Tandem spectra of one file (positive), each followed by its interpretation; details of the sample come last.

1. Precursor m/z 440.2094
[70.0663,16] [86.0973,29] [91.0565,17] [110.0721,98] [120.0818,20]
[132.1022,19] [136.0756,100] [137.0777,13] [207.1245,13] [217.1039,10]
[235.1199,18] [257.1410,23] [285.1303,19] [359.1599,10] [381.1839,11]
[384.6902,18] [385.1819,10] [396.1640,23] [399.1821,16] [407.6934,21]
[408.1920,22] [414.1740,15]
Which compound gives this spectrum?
Small ions: 120.0818 C8H10N+, 86.0973 C5H12N+, 70.0663 C4H8N+. Often a marker: 120.0818 (phenylalanine immonium), 86.0973 (leucine or isoleucine immonium), 70.0663 (proline immonium); isomers are possible. Retention 4.1 min.

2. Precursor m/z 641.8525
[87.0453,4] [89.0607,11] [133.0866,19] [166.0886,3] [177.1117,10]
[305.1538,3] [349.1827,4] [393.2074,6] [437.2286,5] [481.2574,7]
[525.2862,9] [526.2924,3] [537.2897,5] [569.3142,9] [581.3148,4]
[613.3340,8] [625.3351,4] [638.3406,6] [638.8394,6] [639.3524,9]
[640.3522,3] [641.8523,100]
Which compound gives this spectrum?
Small ions: 89.0607 C4H9O2+, 87.0453 C4H7O2+. Often a marker: 89.0607 (polyethylene glycol unit); isomers are possible. Retention 4.2 min.

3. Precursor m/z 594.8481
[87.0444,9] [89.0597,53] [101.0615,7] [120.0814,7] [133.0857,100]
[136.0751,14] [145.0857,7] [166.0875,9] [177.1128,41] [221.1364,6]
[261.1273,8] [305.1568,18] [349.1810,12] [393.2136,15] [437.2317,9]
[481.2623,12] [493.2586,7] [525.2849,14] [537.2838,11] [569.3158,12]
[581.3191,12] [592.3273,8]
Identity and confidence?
Small ions: 120.0814 C8H10N+, 89.0597 C4H9O2+, 87.0444 C4H7O2+. Often a marker: 89.0597 (polyethylene glycol unit); isomers are possible. Retention 4.2 min.

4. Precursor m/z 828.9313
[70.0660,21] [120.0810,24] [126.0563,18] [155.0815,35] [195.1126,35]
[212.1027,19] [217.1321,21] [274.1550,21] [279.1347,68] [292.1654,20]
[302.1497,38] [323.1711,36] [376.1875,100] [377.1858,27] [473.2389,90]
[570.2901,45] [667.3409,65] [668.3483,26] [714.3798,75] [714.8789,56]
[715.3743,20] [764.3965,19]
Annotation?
Small ions: 126.0563 C6H8NO2+, 120.0810 C8H10N+, 70.0660 C4H8N+. Often a marker: 120.0810 (phenylalanine immonium), 70.0660 (proline immonium); isomers are possible. Retention 4.4 min.

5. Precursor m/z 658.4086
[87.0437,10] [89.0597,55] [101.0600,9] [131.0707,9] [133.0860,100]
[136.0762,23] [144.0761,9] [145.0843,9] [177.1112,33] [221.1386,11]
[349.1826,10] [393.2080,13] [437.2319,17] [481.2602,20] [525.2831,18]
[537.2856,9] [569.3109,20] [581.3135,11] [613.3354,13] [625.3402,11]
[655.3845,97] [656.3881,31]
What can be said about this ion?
Small ions: 89.0597 C4H9O2+, 87.0437 C4H7O2+. Often a marker: 89.0597 (polyethylene glycol unit); isomers are possible. Retention 4.2 min.

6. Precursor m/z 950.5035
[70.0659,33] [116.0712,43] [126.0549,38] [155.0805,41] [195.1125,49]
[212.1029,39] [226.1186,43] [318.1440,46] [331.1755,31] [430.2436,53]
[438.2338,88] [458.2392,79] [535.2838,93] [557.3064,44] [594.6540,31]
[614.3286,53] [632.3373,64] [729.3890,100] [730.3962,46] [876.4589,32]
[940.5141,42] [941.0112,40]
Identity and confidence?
Small ions: 116.0712 C5H10NO2+, 70.0659 C4H8N+. Often a marker: 70.0659 (proline immonium); isomers are possible. Retention 4.3 min.

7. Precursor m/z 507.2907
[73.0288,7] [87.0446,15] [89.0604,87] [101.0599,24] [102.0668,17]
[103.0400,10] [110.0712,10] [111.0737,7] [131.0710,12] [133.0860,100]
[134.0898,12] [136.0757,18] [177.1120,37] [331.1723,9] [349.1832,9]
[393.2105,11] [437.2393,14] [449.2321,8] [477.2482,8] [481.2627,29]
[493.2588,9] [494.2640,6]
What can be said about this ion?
Small ions: 103.0400 C4H7O3+, 89.0604 C4H9O2+, 87.0446 C4H7O2+, 73.0288 C3H5O2+. Often a marker: 89.0604 (polyethylene glycol unit); isomers are possible. Retention 4.4 min.

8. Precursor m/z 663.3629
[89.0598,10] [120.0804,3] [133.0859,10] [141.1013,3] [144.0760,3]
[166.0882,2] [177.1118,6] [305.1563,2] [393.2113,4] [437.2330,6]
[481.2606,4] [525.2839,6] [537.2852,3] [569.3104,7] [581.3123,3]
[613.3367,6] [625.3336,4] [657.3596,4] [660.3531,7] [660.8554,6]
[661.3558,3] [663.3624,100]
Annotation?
Small ions: 166.0882 C9H12NO2+, 89.0598 C4H9O2+. Often a marker: 89.0598 (polyethylene glycol unit); isomers are possible. Retention 4.2 min.

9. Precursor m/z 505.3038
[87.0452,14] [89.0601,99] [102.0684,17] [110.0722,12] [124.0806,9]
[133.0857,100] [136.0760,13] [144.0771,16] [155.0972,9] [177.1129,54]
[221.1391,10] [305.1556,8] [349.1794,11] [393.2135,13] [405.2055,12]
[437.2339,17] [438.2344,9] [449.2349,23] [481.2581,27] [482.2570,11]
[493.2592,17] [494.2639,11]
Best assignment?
Small ions: 89.0601 C4H9O2+, 87.0452 C4H7O2+. Often a marker: 89.0601 (polyethylene glycol unit); isomers are possible. Retention 4.4 min.

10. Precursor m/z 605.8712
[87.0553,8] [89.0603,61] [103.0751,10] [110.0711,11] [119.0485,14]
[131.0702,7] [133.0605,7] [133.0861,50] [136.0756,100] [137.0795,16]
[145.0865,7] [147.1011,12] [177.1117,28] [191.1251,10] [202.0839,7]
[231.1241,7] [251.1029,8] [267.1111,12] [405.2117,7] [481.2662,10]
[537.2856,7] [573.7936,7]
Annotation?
Small ions: 89.0603 C4H9O2+, 87.0553 C3H7N2O+. Often a marker: 89.0603 (polyethylene glycol unit); isomers are possible. Retention 4.2 min.

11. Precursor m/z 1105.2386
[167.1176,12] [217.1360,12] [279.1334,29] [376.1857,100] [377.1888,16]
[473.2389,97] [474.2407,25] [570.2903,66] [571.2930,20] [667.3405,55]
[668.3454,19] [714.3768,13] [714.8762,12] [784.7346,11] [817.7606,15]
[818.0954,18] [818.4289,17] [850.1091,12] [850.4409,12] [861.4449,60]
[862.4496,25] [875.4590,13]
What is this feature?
No confident match or formula. Retention 4.4 min.

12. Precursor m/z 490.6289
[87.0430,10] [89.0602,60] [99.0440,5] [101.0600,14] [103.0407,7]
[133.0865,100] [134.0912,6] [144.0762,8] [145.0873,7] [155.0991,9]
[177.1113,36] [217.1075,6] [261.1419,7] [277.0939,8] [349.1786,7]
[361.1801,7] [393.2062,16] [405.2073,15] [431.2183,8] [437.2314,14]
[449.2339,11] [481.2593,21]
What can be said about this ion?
Small ions: 145.0873 C7H13O3+, 89.0602 C4H9O2+. Often a marker: 89.0602 (polyethylene glycol unit); isomers are possible. Retention 4.4 min.

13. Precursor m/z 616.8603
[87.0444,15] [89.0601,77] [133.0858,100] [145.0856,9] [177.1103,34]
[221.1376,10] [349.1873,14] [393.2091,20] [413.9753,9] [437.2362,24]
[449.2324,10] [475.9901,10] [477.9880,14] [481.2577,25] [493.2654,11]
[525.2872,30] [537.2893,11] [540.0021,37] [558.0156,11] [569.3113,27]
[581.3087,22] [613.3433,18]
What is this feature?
Small ions: 89.0601 C4H9O2+, 87.0444 C4H7O2+. Often a marker: 89.0601 (polyethylene glycol unit); isomers are possible. Retention 4.2 min.

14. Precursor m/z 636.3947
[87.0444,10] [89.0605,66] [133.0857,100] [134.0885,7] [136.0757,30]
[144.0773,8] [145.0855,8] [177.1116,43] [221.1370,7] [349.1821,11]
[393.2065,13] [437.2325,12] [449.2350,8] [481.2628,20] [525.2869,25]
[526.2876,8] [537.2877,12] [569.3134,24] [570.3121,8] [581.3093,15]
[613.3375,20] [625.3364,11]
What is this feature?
Small ions: 89.0605 C4H9O2+, 87.0444 C4H7O2+. Often a marker: 89.0605 (polyethylene glycol unit); isomers are possible. Retention 4.2 min.

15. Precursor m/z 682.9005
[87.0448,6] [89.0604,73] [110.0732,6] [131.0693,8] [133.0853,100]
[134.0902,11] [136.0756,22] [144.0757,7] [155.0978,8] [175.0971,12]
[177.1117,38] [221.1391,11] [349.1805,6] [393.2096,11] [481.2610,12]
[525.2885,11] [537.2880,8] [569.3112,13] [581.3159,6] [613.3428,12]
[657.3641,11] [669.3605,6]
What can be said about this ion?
Small ions: 89.0604 C4H9O2+, 87.0448 C4H7O2+. Often a marker: 89.0604 (polyethylene glycol unit); isomers are possible. Retention 4.3 min.

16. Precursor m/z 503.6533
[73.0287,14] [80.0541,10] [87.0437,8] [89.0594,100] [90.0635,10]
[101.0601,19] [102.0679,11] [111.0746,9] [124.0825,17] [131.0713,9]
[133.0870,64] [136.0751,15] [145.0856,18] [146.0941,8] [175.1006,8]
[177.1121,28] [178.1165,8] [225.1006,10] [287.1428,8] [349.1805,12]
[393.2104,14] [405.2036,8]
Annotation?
Small ions: 89.0594 C4H9O2+, 87.0437 C4H7O2+, 73.0287 C3H5O2+. Often a marker: 89.0594 (polyethylene glycol unit); isomers are possible. Retention 4.4 min.

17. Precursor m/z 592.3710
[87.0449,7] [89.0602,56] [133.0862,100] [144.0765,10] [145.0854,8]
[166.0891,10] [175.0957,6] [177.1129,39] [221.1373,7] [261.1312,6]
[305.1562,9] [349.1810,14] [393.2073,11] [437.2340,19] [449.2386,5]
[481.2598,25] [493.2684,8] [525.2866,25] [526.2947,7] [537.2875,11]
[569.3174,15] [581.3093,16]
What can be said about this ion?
Ion C30H50N5O7+, likely [M+H]+ of C30H49N5O7; structure open. A better scan would help confirm this. Confidence 0.92. Retention 4.1 min.

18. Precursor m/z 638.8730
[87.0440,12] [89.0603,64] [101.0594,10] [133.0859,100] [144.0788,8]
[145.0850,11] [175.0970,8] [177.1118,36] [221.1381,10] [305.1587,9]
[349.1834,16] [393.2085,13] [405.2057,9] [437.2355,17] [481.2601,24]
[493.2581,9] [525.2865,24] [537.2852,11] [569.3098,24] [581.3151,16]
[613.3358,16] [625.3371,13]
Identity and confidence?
Small ions: 89.0603 C4H9O2+, 87.0440 C4H7O2+. Often a marker: 89.0603 (polyethylene glycol unit); isomers are possible. Retention 4.2 min.

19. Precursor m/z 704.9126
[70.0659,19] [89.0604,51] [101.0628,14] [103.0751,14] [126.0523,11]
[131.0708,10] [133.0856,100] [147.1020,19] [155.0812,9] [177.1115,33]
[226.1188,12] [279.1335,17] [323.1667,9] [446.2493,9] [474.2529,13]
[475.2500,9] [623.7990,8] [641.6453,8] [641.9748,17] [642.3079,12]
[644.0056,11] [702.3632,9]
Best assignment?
Small ions: 89.0604 C4H9O2+, 70.0659 C4H8N+. Often a marker: 89.0604 (polyethylene glycol unit), 70.0659 (proline immonium); isomers are possible. Retention 4.3 min.

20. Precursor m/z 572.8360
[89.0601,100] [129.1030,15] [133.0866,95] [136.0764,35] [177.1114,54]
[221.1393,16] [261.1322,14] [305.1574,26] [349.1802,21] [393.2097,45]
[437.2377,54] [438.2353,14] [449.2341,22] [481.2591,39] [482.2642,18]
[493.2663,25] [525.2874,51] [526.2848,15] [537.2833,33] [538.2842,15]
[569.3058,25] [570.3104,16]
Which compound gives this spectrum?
Small ions: 89.0601 C4H9O2+. Often a marker: 89.0601 (polyethylene glycol unit); isomers are possible. Retention 4.1 min.

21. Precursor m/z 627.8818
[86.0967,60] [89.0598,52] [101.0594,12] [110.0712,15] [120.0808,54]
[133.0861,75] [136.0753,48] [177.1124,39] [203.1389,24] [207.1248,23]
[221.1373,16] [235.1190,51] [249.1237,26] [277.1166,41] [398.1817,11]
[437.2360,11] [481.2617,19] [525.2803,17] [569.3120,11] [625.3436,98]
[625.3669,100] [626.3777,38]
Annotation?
Small ions: 89.0598 C4H9O2+, 86.0967 C5H12N+. Often a marker: 89.0598 (polyethylene glycol unit), 86.0967 (leucine or isoleucine immonium); isomers are possible. Retention 4.2 min.

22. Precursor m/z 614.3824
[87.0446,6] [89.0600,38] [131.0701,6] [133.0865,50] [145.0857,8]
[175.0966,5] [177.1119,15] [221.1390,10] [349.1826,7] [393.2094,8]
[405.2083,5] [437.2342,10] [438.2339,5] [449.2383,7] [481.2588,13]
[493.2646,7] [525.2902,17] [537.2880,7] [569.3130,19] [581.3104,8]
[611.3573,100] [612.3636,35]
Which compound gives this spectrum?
Small ions: 89.0600 C4H9O2+, 87.0446 C4H7O2+. Often a marker: 89.0600 (polyethylene glycol unit); isomers are possible. Retention 4.2 min.

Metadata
Organism or sample type: Homo sapiens
Acquired on: maXis
Study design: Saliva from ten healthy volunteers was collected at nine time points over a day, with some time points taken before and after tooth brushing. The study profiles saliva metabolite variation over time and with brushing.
Time: time point 8
Material: saliva
Extract: methanol
Data set: SEED - Saliva Metabolomics
MassIVE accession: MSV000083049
